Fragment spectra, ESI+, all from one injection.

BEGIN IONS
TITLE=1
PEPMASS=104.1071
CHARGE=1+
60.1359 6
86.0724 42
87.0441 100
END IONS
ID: Ion formula C5H14NO+; adduct and structure open. A better scan would help confirm this. Much of the strong signal is not assigned to this ion. RT 5.9 min. CE 35.

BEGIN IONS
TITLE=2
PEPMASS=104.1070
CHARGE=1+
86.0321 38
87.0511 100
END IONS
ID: Ion formula probably C5H14NO+. A better scan would help confirm this. Much of the strong signal is not assigned to this ion. RT 6.0 min. CE 35.

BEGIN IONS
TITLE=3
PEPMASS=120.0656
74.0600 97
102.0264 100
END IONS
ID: Neutral losses: CH2O2 to 74.0600. Ion formula probably C4H10NO3+. Much of the strong signal is not assigned to this ion. RT 6.0 min. CE 35.

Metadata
Listed for the study as a whole: Jatropha curcas, blank sample
Acquired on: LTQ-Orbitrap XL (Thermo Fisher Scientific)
Sample metadata: organism: Jatropha curcas; dev stage: stage 3; isolate: KDRI2022_SE15_JC0003; tissue: fruit
Study: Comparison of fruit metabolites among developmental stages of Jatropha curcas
